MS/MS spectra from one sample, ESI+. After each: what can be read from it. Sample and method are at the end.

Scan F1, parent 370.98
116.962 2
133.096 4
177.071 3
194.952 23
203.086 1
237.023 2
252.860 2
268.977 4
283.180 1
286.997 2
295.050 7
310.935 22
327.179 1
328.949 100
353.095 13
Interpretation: Reads as inorganic or metal-containing ion. Eluted at 54.1 min.

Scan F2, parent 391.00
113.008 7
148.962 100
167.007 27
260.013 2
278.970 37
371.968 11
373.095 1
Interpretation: Reads as inorganic or metal-containing ion. Eluted at 54.3 min.

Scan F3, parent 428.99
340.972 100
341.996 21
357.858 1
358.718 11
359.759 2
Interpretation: Reads as inorganic or metal-containing ion. Eluted at 54.4 min.

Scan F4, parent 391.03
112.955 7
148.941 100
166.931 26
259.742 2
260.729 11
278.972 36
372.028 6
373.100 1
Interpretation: Reads as inorganic or metal-containing ion. Eluted at 54.5 min.

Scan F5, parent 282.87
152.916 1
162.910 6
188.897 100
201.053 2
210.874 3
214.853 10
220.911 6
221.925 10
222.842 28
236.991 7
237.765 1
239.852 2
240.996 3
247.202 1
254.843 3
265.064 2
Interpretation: Reads as inorganic or metal-containing ion. Eluted at 55.1 min.

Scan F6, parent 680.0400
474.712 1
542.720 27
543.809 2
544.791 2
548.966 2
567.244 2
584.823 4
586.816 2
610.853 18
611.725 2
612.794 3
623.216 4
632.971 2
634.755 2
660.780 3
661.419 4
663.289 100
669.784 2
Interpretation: Reads as inorganic or metal-containing ion. Eluted at 55.2 min.

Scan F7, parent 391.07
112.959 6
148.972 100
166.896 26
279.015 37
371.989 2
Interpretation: Reads as inorganic or metal-containing ion. Eluted at 55.2 min.

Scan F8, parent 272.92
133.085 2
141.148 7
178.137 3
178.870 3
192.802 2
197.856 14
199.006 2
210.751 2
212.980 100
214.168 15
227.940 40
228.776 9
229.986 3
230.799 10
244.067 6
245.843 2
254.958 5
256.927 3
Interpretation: Reads as inorganic or metal-containing ion. Eluted at 55.4 min.

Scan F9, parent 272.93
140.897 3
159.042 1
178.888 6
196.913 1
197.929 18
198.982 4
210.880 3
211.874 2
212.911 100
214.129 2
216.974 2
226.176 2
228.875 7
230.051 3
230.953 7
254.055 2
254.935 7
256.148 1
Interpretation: Reads as inorganic or metal-containing ion. Eluted at 55.8 min.

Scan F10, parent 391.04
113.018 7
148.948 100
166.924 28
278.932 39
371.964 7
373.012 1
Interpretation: Reads as inorganic or metal-containing ion. Eluted at 56.1 min.

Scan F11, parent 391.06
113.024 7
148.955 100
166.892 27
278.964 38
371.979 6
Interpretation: Reads as inorganic or metal-containing ion. Eluted at 56.2 min.

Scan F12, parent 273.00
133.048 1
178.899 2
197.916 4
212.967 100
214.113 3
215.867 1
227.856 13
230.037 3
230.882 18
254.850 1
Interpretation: Reads as inorganic or metal-containing ion. Eluted at 56.3 min.

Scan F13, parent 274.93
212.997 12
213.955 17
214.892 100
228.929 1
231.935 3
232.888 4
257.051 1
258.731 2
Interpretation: Reads as inorganic or metal-containing ion. Eluted at 56.4 min.

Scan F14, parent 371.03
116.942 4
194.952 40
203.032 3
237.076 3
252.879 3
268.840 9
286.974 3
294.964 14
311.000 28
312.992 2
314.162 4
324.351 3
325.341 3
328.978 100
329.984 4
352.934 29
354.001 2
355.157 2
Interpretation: Reads as inorganic or metal-containing ion. Eluted at 56.7 min.

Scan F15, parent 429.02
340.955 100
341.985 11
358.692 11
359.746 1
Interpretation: Reads as inorganic or metal-containing ion. Eluted at 56.7 min.

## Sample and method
Source given for the study: Uncultured marine microbial community
Instrument: LTQ
Material: marine particulate organic matter
Extract: intact polar lipids
Method: positive ionization, LTQ
Setting: water column depth 140 m
Data set: Intact Polar Lipids from Marine Particulate Org Surface
Repository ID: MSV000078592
